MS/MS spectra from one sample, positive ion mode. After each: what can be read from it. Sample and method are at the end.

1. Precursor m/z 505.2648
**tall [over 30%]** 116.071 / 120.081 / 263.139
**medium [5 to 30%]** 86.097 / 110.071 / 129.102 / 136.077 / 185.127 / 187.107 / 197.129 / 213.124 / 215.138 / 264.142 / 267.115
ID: C25H37N4O7+; most likely C25H36N4O7 as [M+H]+. No structure assigned. Confidence 0.90. Observed at 2.7 min.
Assigned peaks: m/z 263.139 C14H19N2O3+ | m/z 215.138 C10H19N2O3+ | m/z 213.124 C10H17N2O3+ | m/z 197.129 C10H17N2O2+ | m/z 187.107 C8H15N2O3+ | m/z 185.127 C9H17N2O2+ | m/z 136.077 C8H10NO+ | m/z 129.102 C6H13N2O+ | m/z 120.081 C8H10N+ | m/z 116.071 C5H10NO2+ | m/z 110.071 C5H8N3+ | m/z 86.097 C5H12N+

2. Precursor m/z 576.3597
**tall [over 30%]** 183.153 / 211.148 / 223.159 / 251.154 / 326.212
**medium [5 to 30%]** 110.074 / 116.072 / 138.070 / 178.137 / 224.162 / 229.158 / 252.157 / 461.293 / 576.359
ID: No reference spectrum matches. No confident formula. By mass alone: 116.072 C5H10NO2+. Observed at 3.3 min.

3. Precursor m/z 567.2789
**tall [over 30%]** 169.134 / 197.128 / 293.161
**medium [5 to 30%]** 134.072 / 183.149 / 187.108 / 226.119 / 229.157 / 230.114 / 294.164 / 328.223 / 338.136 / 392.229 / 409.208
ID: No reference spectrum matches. No confident formula. Observed at 3.4 min.

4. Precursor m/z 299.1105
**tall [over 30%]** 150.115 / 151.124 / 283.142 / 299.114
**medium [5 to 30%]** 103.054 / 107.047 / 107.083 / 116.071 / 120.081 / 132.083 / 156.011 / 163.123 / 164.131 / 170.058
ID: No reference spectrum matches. No confident formula. By mass alone: 151.124 C9H15N2+, 116.071 C5H10NO2+. Observed at 3.5 min.

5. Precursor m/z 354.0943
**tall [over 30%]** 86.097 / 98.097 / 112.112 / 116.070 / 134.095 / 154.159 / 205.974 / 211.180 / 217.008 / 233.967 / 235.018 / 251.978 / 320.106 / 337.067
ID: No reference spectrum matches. No confident formula. Losses from the precursor: NH3 to 337.067, H2S to 320.106. By mass alone: 116.070 C5H10NO2+, 112.112 C7H14N+, 98.097 C6H12N+, 86.097 C5H12N+. Commonly read as 86.097 (leucine or isoleucine immonium), though other structures fit. Observed at 3.6 min.

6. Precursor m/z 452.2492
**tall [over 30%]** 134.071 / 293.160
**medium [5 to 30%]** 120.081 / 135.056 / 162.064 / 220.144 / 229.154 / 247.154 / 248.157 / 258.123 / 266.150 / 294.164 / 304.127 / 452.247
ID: Ion formula probably C20H38NO10+. The call may need more than this one scan. Confidence 0.58. Observed at 3.8 min.
Assigned peaks: m/z 452.247 C20H38NO10+ (precursor) | m/z 304.127 C9H22NO10+ | m/z 293.160 C13H25O7+ | m/z 247.154 C12H23O5+

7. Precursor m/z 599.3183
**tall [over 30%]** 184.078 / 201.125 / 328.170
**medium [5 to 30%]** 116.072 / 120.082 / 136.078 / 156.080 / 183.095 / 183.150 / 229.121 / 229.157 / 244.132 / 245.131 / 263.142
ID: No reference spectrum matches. No confident formula. By mass alone: 116.072 C5H10NO2+. Observed at 4.3 min.

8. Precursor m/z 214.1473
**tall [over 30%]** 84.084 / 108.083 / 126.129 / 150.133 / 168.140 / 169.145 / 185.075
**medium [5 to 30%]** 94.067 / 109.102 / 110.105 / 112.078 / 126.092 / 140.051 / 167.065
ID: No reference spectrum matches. No confident formula. Losses from the precursor: CH2O2 + H2O to 150.133. By mass alone: 168.140 C10H18NO+, 126.129 C8H16N+, 108.083 C7H10N+, 94.067 C6H8N+. Observed at 4.3 min.

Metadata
Source given for the study: environmental samples
MS platform: maXis
Preparation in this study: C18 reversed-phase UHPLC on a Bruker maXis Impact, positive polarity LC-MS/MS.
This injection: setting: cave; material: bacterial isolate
Project: Cave Bacteria Metabolic Profiling
Tags: Cave Bacteria
MassIVE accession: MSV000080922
